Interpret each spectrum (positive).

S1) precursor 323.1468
strong (>30%): 323.1469 [C15H24NaO6+ precursor]
medium (5-30%): 81.0702 [C6H9+] 95.0857 [C7H11+] 107.0857 [C8H11+] 109.1014 [C8H13+] 123.0418 [C5H8NaO2+] 123.0805 [C8H11O+] 209.0784 [C9H14NaO4+] 235.1313 [C12H20NaO3+ (C3H4O3 lost)] 265.1050 [C12H18NaO5+ (C3H6O lost)]
weak (<5%): 109.0650 [C7H9O+] 119.0857 [C9H11+] 121.1012 [C9H13+] 123.1170 [C9H15+] 163.1121 [C11H15O+] 179.1070 [C11H15O2+] 265.1412 [C13H22NaO4+ (C2H2O2 lost)] 300.7411
-> Likely formula C15H24O6 ([M+Na]+, ion C15H24NaO6+). (p = 0.80). Observed at 13.6 min.

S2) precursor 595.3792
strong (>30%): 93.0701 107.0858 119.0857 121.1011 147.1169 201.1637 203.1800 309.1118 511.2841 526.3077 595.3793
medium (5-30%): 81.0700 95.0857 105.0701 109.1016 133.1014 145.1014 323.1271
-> Ranked ion formulas (unconfirmed): C40H51O4+ (score 0.56, explains 96%). Top candidate: [M+H]+ of C40H50O4. Assuming C40H51O4+: fragments: 511.2841 C34H39O4+, 323.1271 C20H19O4+, 309.1118 C19H17O4+, 203.1800 C15H23+, 201.1637 C15H21+, 147.1169 C11H15+, 145.1014 C11H13+, 133.1014 C10H13+, 121.1011 C9H13+, 119.0857 C9H11+, 109.1016 C8H13+, 107.0858 C8H11+, 105.0701 C8H9+, 95.0857 C7H11+, 93.0701 C7H9+, 81.0700 C6H9+. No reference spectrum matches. Observed at 13.6 min.

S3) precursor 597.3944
strong (>30%): 597.3944 [C40H53O4+ precursor]
medium (5-30%): 81.0701 [C6H9+] 93.0700 [C7H9+] 95.0856 [C7H11+] 105.0701 [C8H9+] 107.0857 [C8H11+] 109.1014 [C8H13+] 119.0857 [C9H11+] 121.1014 [C9H13+] 123.1171 [C9H15+] 133.1013 [C10H13+] 147.1170 [C11H15+] 161.1327 [C12H17+] 201.1641 [C15H21+] 203.1798 [C15H23+] 395.2223 [C25H31O4+] 527.3157 [C35H43O4+ (C5H10 lost)] 555.3489 [C37H47O4+ (C3H6 lost)]
-> Ion formula probably C40H53O4+. (p = 0.78). Observed at 13.9 min.

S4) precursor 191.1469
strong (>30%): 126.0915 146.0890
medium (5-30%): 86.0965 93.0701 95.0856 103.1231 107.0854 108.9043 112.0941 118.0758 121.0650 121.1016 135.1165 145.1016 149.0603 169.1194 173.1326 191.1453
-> Mass differences fit C2H7N to 146.0890. Formula: undetermined. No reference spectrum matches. Observed at 14.0 min.

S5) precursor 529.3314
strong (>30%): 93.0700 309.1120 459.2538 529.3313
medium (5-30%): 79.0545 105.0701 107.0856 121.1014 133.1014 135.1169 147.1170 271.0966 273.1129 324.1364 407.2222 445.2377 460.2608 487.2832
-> Mass differences fit C3H6 to 487.2832. Ranked ion formulas (unconfirmed): C35H45O4+ (score 0.87, explains 100%). Assuming C35H45O4+: peaks explained: 487.2832 C32H39O4+, 459.2538 C30H35O4+, 445.2377 C29H33O4+, 407.2222 C26H31O4+, 309.1120 C19H17O4+, 273.1129 C16H17O4+, 271.0966 C16H15O4+, 147.1170 C11H15+, 135.1169 C10H15+, 133.1014 C10H13+, 121.1014 C9H13+, 107.0856 C8H11+, 105.0701 C8H9+, 93.0700 C7H9+, 79.0545 C6H7+. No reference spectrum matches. Observed at 13.8 min.

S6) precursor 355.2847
strong (>30%): 81.0701 [C6H9+] 83.0857 [C6H11+] 93.0700 [C7H9+] 95.0856 [C7H11+] 97.1014 [C7H13+] 109.1013 [C8H13+] 121.1013 [C9H13+] 123.1169 [C9H15+] 245.2266 [C18H29+] 263.2371 [C18H31O+ (C3H8O3 lost)] 337.2738 [C21H37O3+ (H2O lost)] 355.2831 [C21H39O4+ precursor]
medium (5-30%): 107.0856 [C8H11+] 133.1013 [C10H13+] 135.1169 [C10H15+] 149.1328 [C11H17+] 161.1326 [C12H17+] 163.1484 [C12H19+]
-> Likely formula C21H38O4 ([M+H]+, ion C21H39O4+). (p = 0.96). Observed at 13.4 min.

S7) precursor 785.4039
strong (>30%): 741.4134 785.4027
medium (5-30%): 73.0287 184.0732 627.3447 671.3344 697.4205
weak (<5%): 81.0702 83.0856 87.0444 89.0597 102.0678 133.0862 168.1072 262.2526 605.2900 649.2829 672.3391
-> Mass differences fit CO2 to 741.4134. Small ions: 81.0702 C6H9+, 73.0287 C3H5O2+. Formula: undetermined. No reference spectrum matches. Observed at 13.9 min.

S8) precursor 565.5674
strong (>30%): 282.2791 [C18H36NO+] 309.3261 [C20H41N2+] 310.3102 [C20H40NO+]
medium (5-30%): 281.2952 [C18H37N2+] 299.3054 [C18H39N2O+] 327.3370 [C20H43N2O+] 565.5630 [C36H73N2O2+ precursor]
weak (<5%): 81.0703 95.0857
-> [M+H]+ of C36H72N2O2; probably N-[2-(hexadecanoylamino)ethyl]octadecanamide, CCCCCCCCCCCCCCCCCC(=O)NCCNC(=O)CCCCCCCCCCCCCCC or a near isomer. Likely class: Fatty Acyls. (p = 0.73). Observed at 13.9 min.
Candidates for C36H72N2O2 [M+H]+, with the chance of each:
- N-[2-(hexadecanoylamino)ethyl]octadecanamide, CCCCCCCCCCCCCCCCCC(=O)NCCNC(=O)CCCCCCCCCCCCCCC, p=0.73
- none of these, p=0.27

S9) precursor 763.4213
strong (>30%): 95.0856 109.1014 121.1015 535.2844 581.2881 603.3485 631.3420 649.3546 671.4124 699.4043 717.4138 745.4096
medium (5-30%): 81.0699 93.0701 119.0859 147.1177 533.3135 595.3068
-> Mass differences fit H2O to 745.4096, CH2O2 to 717.4138, CH2O2 + H2O to 699.4043. Small ions: 147.1177 C11H15+, 121.1015 C9H13+, 119.0859 C9H11+, 109.1014 C8H13+, 95.0856 C7H11+, 93.0701 C7H9+, 81.0699 C6H9+. Formula: undetermined. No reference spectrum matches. Observed at 13.8 min.

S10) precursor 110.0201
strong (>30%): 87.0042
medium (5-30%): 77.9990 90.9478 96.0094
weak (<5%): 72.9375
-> Reads as magnesium adduct ion (MgC2H4N3O+). (p = 0.92). Observed at 13.5 min.

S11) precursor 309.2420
strong (>30%): 71.0859 [C5H11+] 79.0545 [C6H7+] 81.0338 [C5H5O+] 81.0701 [C6H9+] 93.0700 [C7H9+] 95.0493 [C6H7O+] 95.0856 [C7H11+] 99.0806 [C6H11O+] 107.0856 [C8H11+] 121.1013 [C9H13+] 135.1170 [C10H15+] 151.1120 [C10H15O+] 179.1433 [C12H19O+] 277.2162 [C18H29O2+ (CH4O lost)]
medium (5-30%): 91.0543 [C7H7+] 105.0700 [C8H9+] 109.1013 [C8H13+] 119.0857 [C9H11+]
-> A weak lead: FA 18:3;O methyl ester, C19H32O3, [M+H]+. (p = 0.63). Observed at 13.5 min.

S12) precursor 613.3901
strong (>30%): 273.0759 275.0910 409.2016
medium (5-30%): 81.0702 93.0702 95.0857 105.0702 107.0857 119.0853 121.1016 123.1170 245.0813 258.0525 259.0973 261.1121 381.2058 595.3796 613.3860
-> Ranked ion formulas (unconfirmed): C40H53O5+ (score 0.85, explains 100%); C32H57N2O7S+ (score 0.12, explains 100%). Top candidate: [M+H]+ of C40H52O5. Assuming C40H53O5+: peaks explained: 595.3796 C40H51O4+, 409.2016 C25H29O5+, 381.2058 C24H29O4+, 275.0910 C15H15O5+, 273.0759 C15H13O5+, 261.1121 C15H17O4+, 259.0973 C15H15O4+, 245.0813 C14H13O4+, 123.1170 C9H15+, 121.1016 C9H13+, 119.0853 C9H11+, 107.0857 C8H11+, 105.0702 C8H9+, 95.0857 C7H11+, 93.0702 C7H9+, 81.0702 C6H9+. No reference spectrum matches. Observed at 13.9 min.

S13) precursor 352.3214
strong (>30%): 81.0701 [C6H9+] 95.0856 [C7H11+] 109.1014 [C8H13+] 335.2947 [C22H39O2+ (NH3 lost)]
medium (5-30%): 71.0859 [C5H11+] 79.0545 [C6H7+] 83.0857 [C6H11+] 93.0700 [C7H9+] 97.1013 [C7H13+] 107.0857 [C8H11+] 121.1014 [C9H13+] 123.1170 [C9H15+] 135.1168 [C10H15+] 137.1328 [C10H17+] 141.1275 [C9H17O+] 161.1325 [C12H17+] 317.2839 [C22H37O+ (H2O + NH3 lost)] 352.3214 [C22H42NO2+ precursor]
-> A weak lead: FA 22:3, C22H38O2, [M+NH4]+. (p = 0.55). Observed at 13.8 min.

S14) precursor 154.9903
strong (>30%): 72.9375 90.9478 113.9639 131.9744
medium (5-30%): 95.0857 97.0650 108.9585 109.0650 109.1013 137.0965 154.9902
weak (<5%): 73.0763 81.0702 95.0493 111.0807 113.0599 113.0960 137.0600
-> Reads as inorganic or metal-containing ion. (p = 0.80). Observed at 13.9 min.

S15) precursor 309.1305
strong (>30%): 81.0701 [C6H9+] 93.0700 [C7H9+] 151.1120 [C10H15O+] 277.2162 309.1308 [C11H21N2O8+ precursor]
medium (5-30%): 79.0545 [C6H7+] 81.0338 [C5H5O+] 95.0492 [C6H7O+] 95.0857 [C7H11+] 105.0700 [C8H9+] 107.0857 [C8H11+] 109.1013 [C8H13+] 121.1011 [C9H13+] 123.0804 [C8H11O+] 125.0962 [C8H13O+] 133.1014 [C10H13+] 135.1171 [C10H15+] 161.1330
-> Ion formula probably C11H21N2O8+. This spectrum alone may not be enough to confirm it. (p = 0.67). Observed at 13.6 min.
Candidates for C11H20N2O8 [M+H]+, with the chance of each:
- NC(=O)CCC(NCC(=O)C(O)C(O)C(O)CO)C(=O)O, p=0.30
- none of these, p=0.70

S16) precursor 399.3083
strong (>30%): 399.3101 [C21H44NaO5+ precursor]
medium (5-30%): 81.0703 [C6H9+] 95.0859 [C7H11+] 105.0700 [C8H9+] 123.0416 147.1172 [C11H15+] 267.1217 381.3526
weak (<5%): 79.0546 [C6H7+] 83.0860 [C6H11+] 93.0702 [C7H9+] 97.0650 [C6H9O+] 109.1013 [C8H13+] 119.0858 [C9H11+] 121.1015 [C9H13+] 123.1168 [C9H15+] 133.1018 [C10H13+] 135.1165 [C10H15+]
-> [M+Na]+ of C21H44O5; a weak lead is 2-[2-[2-(2-tridecoxyethoxy)ethoxy]ethoxy]ethanol, CCCCCCCCCCCCCOCCOCCOCCOCCO or something close to it. Likely class: Organooxygen compounds. Another ion of the same compound would help confirm this. (p = 0.53). Observed at 13.9 min.

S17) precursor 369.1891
strong (>30%): 123.0419 [C5H8NaO2+] 369.1894 [C17H30NaO7+ precursor]
medium (5-30%): 71.0859 [C5H11+] 81.0702 [C6H9+] 83.0859 [C6H11+] 91.0545 [C7H7+] 95.0859 [C7H11+] 97.1015 [C7H13+] 107.0852 [C8H11+] 109.1012 [C8H13+] 121.1015 [C9H13+] 123.0802 [C8H11O+] 135.1168 [C10H15+] 181.0838 [C8H14NaO3+] 197.0790 [C8H14NaO4+] 209.0789 [C9H14NaO4+] 237.1106 [C11H18NaO4+] 295.1515 [C14H24NaO5+ (C3H6O2 lost)]
-> Likely formula C17H30O7 ([M+Na]+, ion C17H30NaO7+). (p = 0.70). Observed at 13.8 min.

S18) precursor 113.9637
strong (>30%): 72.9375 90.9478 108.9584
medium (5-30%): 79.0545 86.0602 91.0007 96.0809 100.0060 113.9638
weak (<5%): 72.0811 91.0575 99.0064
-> Reads as iron adduct ion (FeC2H4NO+). (p = 0.97). Observed at 13.6 min.

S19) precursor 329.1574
strong (>30%): 255.1203 [C11H20NaO5+ (C3H6O2 lost)] 329.1572 [C14H26NaO7+ precursor]
medium (5-30%): 81.0701 [C6H9+] 95.0470 [C4H8NaO+] 95.0855 [C7H11+] 96.9954 109.1015 [C8H13+] 123.0419 [C5H8NaO2+] 137.0571 [C6H10NaO2+] 181.0840 [C8H14NaO3+] 183.0629 [C7H12NaO4+] 197.0786 [C8H14NaO4+]
weak (<5%): 80.0235 97.0648 [C6H9O+] 121.1016 [C9H13+] 138.0651 165.0524 [C7H10NaO3+] 239.0883 [C10H16NaO5+ (C4H10O2 lost)]
-> Likely formula C14H26O7 ([M+Na]+, ion C14H26NaO7+). (p = 0.80). Observed at 13.8 min.

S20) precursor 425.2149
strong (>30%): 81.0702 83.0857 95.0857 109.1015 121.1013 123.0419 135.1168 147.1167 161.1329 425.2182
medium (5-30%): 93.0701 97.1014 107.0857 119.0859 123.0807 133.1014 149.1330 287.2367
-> Small ions: 161.1329 C12H17+, 149.1330 C11H17+, 147.1167 C11H15+, 135.1168 C10H15+, 133.1014 C10H13+, 123.0807 C8H11O+, 121.1013 C9H13+, 119.0859 C9H11+, 109.1015 C8H13+, 107.0857 C8H11+, 97.1014 C7H13+, 95.0857 C7H11+, 93.0701 C7H9+, 83.0857 C6H11+, 81.0702 C6H9+. Ranked ion formulas (unconfirmed): C26H33O3S+ (score 0.35, explains 91%); C20H34NaO8+ (score 0.15, explains 92%). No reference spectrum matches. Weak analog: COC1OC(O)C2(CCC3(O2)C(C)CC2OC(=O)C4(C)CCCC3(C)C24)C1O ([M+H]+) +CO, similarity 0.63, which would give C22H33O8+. Observed at 13.7 min.

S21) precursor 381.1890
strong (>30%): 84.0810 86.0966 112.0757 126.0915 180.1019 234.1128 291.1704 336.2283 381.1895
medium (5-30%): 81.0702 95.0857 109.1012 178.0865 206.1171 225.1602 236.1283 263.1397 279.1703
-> Small ions: 126.0915 C7H12NO+, 109.1012 C8H13+, 95.0857 C7H11+, 86.0966 C5H12N+, 84.0810 C5H10N+, 81.0702 C6H9+. Commonly read as 86.0966 (leucine or isoleucine immonium), 84.0810 (lysine or pipecolate immonium), though other structures fit. Formula: undetermined. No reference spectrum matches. Observed at 13.8 min.

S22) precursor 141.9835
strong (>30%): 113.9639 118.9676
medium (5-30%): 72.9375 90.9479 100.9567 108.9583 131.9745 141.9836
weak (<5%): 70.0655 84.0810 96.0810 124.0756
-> Reads as inorganic or metal-containing ion. (p = 0.80). Observed at 13.7 min.

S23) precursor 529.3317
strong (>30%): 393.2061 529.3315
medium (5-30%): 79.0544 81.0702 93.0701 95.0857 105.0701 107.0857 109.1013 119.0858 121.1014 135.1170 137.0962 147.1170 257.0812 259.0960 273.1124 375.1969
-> Ranked ion formulas (unconfirmed): C35H45O4+ (score 0.86, explains 100%). Assuming C35H45O4+: fragment formulas: 393.2061 C25H29O4+, 375.1969 C25H27O3+, 273.1124 C16H17O4+, 259.0960 C15H15O4+, 257.0812 C15H13O4+, 147.1170 C11H15+, 137.0962 C9H13O+, 135.1170 C10H15+, 121.1014 C9H13+, 119.0858 C9H11+, 109.1013 C8H13+, 107.0857 C8H11+, 105.0701 C8H9+, 95.0857 C7H11+, 93.0701 C7H9+, 81.0702 C6H9+, 79.0544 C6H7+. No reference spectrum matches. Observed at 13.5 min.

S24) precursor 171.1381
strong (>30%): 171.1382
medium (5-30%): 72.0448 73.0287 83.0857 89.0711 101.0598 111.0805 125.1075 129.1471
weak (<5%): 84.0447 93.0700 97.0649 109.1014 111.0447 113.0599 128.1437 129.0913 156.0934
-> The ion is C10H19O2+. Observed at 13.8 min.

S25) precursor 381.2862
strong (>30%): 381.2858 [C20H37N4O3+ precursor]
medium (5-30%): 84.0810 [C5H10N+] 86.0966 [C5H12N+] 112.0759 [C6H10NO+] 126.0916 [C7H12NO+] 178.0868 [C10H12NO2+] 180.1021 [C10H14NO2+] 206.1179 [C12H16NO2+] 225.1605 [C12H21N2O2+] 234.1127 279.1707 [C15H23N2O3+] 291.1701 336.2285 [C18H30N3O3+ (C2H7N lost)]
weak (<5%): 81.0703 [C6H9+] 95.0858 [C7H11+] 209.0789 [C9H11N3O3+•] 236.1285 [C13H18NO3+] 261.1115
-> Ion formula probably C20H37N4O3+. A better scan would help confirm this. (p = 0.68). Observed at 13.6 min.
Candidates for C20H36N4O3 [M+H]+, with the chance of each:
- CCCCN1C(=O)C(CC(=O)NCCCN(C)C)CC(C(=O)N(C)C)=C1C, p=0.25
- none of these, p=0.75

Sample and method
Species named by the depositors: Solanum lycopersicum
Acquired on: Q Exactive
Method: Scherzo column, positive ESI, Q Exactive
Extract: methanol-water (1:1)
Dataset: Tomato Endophyte Positive Mode
